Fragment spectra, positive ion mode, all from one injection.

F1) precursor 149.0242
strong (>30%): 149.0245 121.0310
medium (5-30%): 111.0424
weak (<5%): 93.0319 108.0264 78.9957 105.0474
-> The ion is C8H5O3+. This scan alone may not settle the call. tR 3.2 min.

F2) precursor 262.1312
strong (>30%): 85.0282 [C4H5O2+]
medium (5-30%): 262.1319 137.0452 [C4H9O5+] 84.0456 [C4H6NO+] 132.0755 144.1015 [C7H14NO2+] 119.0371 86.0966 [C5H12N+] 172.9577 142.9487 100.9912 159.0776 108.9582 138.0500
-> Likely formula C11H19NO6 ([M+H]+, ion C11H20NO6+). This scan alone may not settle the call. tR 0.5 min.

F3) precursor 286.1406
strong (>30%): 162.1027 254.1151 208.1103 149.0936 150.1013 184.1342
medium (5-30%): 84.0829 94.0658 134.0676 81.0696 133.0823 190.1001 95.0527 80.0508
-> Precursor loses CH4O to 254.1151. Fragments with one fitting formula: 94.0658 C6H8N+, 80.0508 C5H6N+. Candidate ion formulas, none certain: C12H20N3O5+ 0.22. tR 2.4 min.

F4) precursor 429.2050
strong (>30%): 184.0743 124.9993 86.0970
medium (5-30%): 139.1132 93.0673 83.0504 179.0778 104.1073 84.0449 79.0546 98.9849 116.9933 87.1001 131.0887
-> Fragments with one fitting formula: 104.1073 C5H14NO+, 86.0970 C5H12N+. tR 2.7 min.

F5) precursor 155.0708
strong (>30%): 81.0332 [C5H5O+]
medium (5-30%): 95.0492 [C6H7O+] 111.0446 [C6H7O2+] 96.0410 117.0789 108.9575 113.0586 [C6H9O2+] 129.0483 148.0400 97.0088 105.0436
weak (<5%): 109.1045 131.9741 115.0545
-> The ion is C8H11O3+. This scan alone may not settle the call. tR 2.6 min.
Possible structures for C8H10O3 [M+H]+ (probability): methyl 3-(furan-2-yl)propanoate, COC(=O)CCc1ccco1 (0.15); not listed (0.85)

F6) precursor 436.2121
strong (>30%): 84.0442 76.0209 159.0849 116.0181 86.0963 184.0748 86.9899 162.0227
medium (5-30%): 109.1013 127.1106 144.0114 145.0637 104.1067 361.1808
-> Precursor loses C2H5NO2 to 361.1808. Fragments with one fitting formula: 104.1067 C5H14NO+, 86.0963 C5H12N+. tR 2.7 min.

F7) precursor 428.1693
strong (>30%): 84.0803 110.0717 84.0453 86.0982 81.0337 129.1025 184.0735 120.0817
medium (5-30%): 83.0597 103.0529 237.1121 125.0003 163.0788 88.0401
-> Fragments with one fitting formula: 88.0401 C3H6NO2+, 86.0982 C5H12N+, 84.0803 C5H10N+, 84.0453 C4H6NO+. tR 2.5 min.

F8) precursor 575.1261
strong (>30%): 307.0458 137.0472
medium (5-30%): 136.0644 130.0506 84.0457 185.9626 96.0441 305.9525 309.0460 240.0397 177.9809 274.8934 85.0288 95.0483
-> Fragments with one fitting formula: 84.0457 C4H6NO+. tR 0.5 min.

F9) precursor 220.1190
strong (>30%): 220.1190 [precursor] 124.0771 [C7H10NO+] 202.1086 [C9H16NO4+] 116.0346 [C4H6NO3+] 90.0571 96.0815 [C6H10N+]
medium (5-30%): 142.0863 [C7H12NO2+] 95.0488 [C6H7O+] 107.0491 [C7H7O+] 98.0244 [C4H4NO2+] 136.0023 113.1350 166.0874 [C9H12NO2+] 167.0220
-> [M+H]+ of C9H17NO5; best candidate, uncertain: pantothenic acid, CC(C)(CO)C(O)C(=O)NCCC(=O)O. tR 1.9 min.
Possible structures for C9H17NO5 [M+H]+ (probability): pantothenic acid, CC(C)(CO)C(O)C(=O)NCCC(=O)O (0.58); not listed (0.42)

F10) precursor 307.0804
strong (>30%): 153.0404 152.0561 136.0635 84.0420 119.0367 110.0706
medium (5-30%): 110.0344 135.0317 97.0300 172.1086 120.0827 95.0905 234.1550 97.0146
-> Candidate ion formulas, none certain: C9H16N4O6P+ 0.08. tR 2.3 min.

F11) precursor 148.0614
strong (>30%): 84.0442 [C4H6NO+]
medium (5-30%): 79.0546 101.0809 103.0541 93.0705 102.0566 [C4H8NO2+] 97.0688 85.0273 [C4H5O2+]
weak (<5%): 130.0637
-> Likely glutamic acid, NC(CCC(=O)O)C(=O)O (C5H9NO4, [M+H]+). tR 0.8 min.
Possible structures for C5H9NO4 [M+H]+ (probability): glutamic acid, NC(CCC(=O)O)C(=O)O (0.80); not listed (0.20)

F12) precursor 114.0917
strong (>30%): 114.0916 [precursor]
medium (5-30%): 79.0545 [C6H7+] 96.0805 [C6H10N+] 97.0649 [C6H9O+]
weak (<5%): 108.9580 105.0459 84.0807 [C5H10N+] 81.0553 86.0959 [C5H12N+] 90.9480 95.0495 98.0657 86.0708 85.0649
-> The ion is C6H12NO+. This scan alone may not settle the call. tR 2.4 min.

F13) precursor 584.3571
strong (>30%): 184.0753 86.0965 [C5H12N+] 124.9999 [C2H6O4P+]
medium (5-30%): 104.1071 [C5H14NO+] 185.0774 98.9848 [H4O4P+] 87.1010 109.1016 [C8H13+] 143.0103 [C2H8O5P+] 584.3562 [precursor]
weak (<5%): 116.9957 95.0490 [C6H7O+] 126.0024 79.0533 [C6H7+]
-> Tentatively the lipid PC 19:0;O2 (C27H54NO10P, [M+H]+). tR 2.9 min.

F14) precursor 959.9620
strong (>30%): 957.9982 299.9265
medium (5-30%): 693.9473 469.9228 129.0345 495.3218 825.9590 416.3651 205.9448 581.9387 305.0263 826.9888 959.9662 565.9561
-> Unknown. tR 1.8 min.

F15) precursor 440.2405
strong (>30%): 184.0774 [C12H10NO+] 86.0972 [C5H12N+] 124.9989 [C2H6O4P+]
medium (5-30%): 81.0708 [C6H9+] 440.2415 [precursor] 104.1074 [C5H14NO+] 107.0484 [C7H7O+] 95.0479 [C6H7O+] 121.0654 [C8H9O+] 92.0603 185.0771 109.0661 [C7H9O+] 79.0558 [C6H7+] 135.0810 [C9H11O+]
-> Likely formula C19H38NO8P ([M+H]+, ion C19H39NO8P+). Class: Glycerophospholipids. tR 2.7 min.
Possible structures (probability): CCCCCCC(=O)OC(COC(=O)CCC)COP(=O)([O-])OCC[N+](C)(C)C as [M+H]+ (0.08); CCCCCC(=O)OC(COC(=O)CCCC)COP(=O)(O)OCC[N+](C)(C)C as [M]+ (0.07); not listed (0.85)

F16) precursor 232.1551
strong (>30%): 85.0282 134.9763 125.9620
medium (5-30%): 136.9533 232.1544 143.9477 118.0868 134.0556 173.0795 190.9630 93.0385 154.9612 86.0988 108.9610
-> Best ion formula, uncertain: C11H22NO4+. Much of the strong signal is not assigned to this ion. tR 1.2 min.

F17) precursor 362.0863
strong (>30%): 136.0626
medium (5-30%): 310.0693 137.0460 190.9619 120.0839 97.0273 95.0850 [C7H11+] 183.9371 174.0349 130.0528 114.0018 152.0644 171.0146 [C4H3N4O4+] 80.0497 [C5H6N+]
-> Likely formula C11H16N5O7P ([M+H]+, ion C11H17N5O7P+). This scan alone may not settle the call. tR 0.8 min.
Possible structures for C11H16N5O7P [M+H]+ (probability): COP(=O)(O)OCC1OC(n2cnc3c(N)ncnc32)C(O)C1O (0.17); 2'-O-methyladenosine 5'-monophosphate, COC1C(O)C(COP(=O)(O)O)OC1n1cnc2c(N)ncnc21 (0.07); Nc1ncnc2c1ncn2C1OC(COCP(=O)(O)O)C(O)C1O (0.04); not listed (0.72)

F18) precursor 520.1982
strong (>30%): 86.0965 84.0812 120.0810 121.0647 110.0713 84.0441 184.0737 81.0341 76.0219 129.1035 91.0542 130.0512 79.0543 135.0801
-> Fragments with one fitting formula: 86.0965 C5H12N+, 84.0812 C5H10N+. tR 2.6 min.

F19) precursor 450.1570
strong (>30%): 84.0447 [C4H6NO+] 123.0813 [C8H11O+] 84.0816 [C5H10N+] 76.0223 [C2H6NS+] 83.0494 [C5H7O+] 111.0450 [C6H7O2+] 116.0173 [C4H6NOS+] 179.0507 86.0958 [C5H12N+] 120.0795 [C8H10N+] 115.0220 [C5H7OS+] 110.0732
medium (5-30%): 233.0605 95.0855 [C7H11+]
-> Likely formula C17H27N3O9S ([M+H]+, ion C17H28N3O9S+). tR 2.5 min.

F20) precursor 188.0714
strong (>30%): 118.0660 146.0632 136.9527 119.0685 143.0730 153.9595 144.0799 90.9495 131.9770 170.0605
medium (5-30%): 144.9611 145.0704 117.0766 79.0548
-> The ion is C11H10NO2+. Much of the strong signal is not assigned to this ion. tR 1.9 min.

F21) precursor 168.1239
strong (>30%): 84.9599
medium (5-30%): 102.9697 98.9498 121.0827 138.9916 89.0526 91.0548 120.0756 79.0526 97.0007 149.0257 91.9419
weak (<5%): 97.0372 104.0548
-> Likely inorganic or metal-containing ion. tR 1.6 min.

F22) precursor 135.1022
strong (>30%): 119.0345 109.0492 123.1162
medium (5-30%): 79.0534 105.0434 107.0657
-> Best ion formula, uncertain: C6H15O3+. Much of the strong signal is not assigned to this ion. tR 2.4 min.

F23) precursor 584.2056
strong (>30%): 231.0446 147.0589 [C5H11N2OS+] 177.0342 325.1002 131.0469 [C4H7N2O3+] 149.0743 [C5H13N2OS+] 110.0711 [C5H8N3+] 185.0378 84.0445 [C4H6NO+] 118.0324 [C4H8NOS+] 84.0800 [C5H10N+] 136.0634 130.0508 [C5H8NO3+]
medium (5-30%): 86.0966 [C5H12N+]
-> Likely formula C21H37N5O10S2 ([M+H]+, ion C21H38N5O10S2+). This scan alone may not settle the call. tR 2.5 min.
Possible structures for C21H37N5O10S2 [M+H]+ (probability): CC(C)(CO)C(O)C(=O)NCCC(=O)NCCSSCC(NC(=O)CCC(N)C(=O)O)C(=O)NCC(=O)O (in silico) (0.16); not listed (0.84)

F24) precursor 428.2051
strong (>30%): 184.0741 125.0005 [C2H6O4P+] 86.0969 [C5H12N+]
medium (5-30%): 104.1076 [C5H14NO+] 428.2084 [precursor] 84.0804 [C5H10N+] 110.0710 245.1376 [C12H21O5+] 98.9855 [H4O4P+] 97.1009 [C7H13+] 95.0500 [C6H7O+] 143.0114 410.1941 [C17H33NO8P+] 157.1027 [C12H13+]
-> Tentatively the lipid LPC 9:1;O2 (C17H34NO9P, [M+H]+). tR 2.6 min.

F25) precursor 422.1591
strong (>30%): 76.0213 [C2H6NS+] 97.0657 [C6H9O+] 179.0504 84.0438 [C4H6NO+] 162.0213 [C5H8NO3S+] 116.0189 120.0809 [C8H10N+] 131.0486 [C9H7O+]
medium (5-30%): 85.0359 404.1527 [C16H26N3O7S+] 81.0359 153.0383 110.0721 [C5H8N3+] 142.0332
-> Best ion formula, uncertain: C16H28N3O8S+. This scan alone may not settle the call. tR 1.0 min.

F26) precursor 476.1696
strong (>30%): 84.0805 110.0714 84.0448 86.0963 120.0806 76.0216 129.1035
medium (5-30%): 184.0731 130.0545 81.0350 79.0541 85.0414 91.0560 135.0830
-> Fragments with one fitting formula: 86.0963 C5H12N+, 85.0414 C3H5N2O+, 84.0805 C5H10N+. tR 2.5 min.

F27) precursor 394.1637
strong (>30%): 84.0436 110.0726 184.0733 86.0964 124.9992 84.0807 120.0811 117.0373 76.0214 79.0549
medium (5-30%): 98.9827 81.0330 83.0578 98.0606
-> Fragments with one fitting formula: 86.0964 C5H12N+, 84.0807 C5H10N+, 79.0549 C6H7+. tR 2.5 min.

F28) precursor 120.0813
strong (>30%): 120.0820 [precursor] 103.0548 [C8H7+]
medium (5-30%): 93.0684 [C7H9+] 95.0498 91.0531 [C7H7+] 105.0444 93.0093
weak (<5%): 104.0496 [C7H6N+] 109.9648 92.0240 79.0528 [C6H7+]
-> The ion is C8H10N+. This scan alone may not settle the call. tR 0.7 min.

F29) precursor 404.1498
strong (>30%): 84.0453 [C4H6NO+] 97.0653 [C6H9O+] 76.0207 [C2H6NS+] 79.0549 [C6H7+] 162.0269
medium (5-30%): 84.0800 [C5H10N+] 130.0503 [C5H8NO3+] 215.0591 114.0318 151.0860 [C8H11N2O+] 184.0986 [C9H14NO3+] 212.1073 308.0873 [C13H14N3O6+] 195.1108
-> Best ion formula, uncertain: C16H26N3O7S+. tR 2.4 min.
Possible structures for C16H25N3O7S [M+H]+ (probability): NC(CCC(=O)NC(CSC1CCCC(=O)C1)C(=O)NCC(=O)O)C(=O)O (0.34); not listed (0.66)

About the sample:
Organism: Mus musculus
MS platform: maXis
Preparation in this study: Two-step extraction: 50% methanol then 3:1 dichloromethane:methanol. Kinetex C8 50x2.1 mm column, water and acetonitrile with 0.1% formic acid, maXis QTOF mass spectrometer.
Material: heart tissue
Health: uninfected control
Dataset: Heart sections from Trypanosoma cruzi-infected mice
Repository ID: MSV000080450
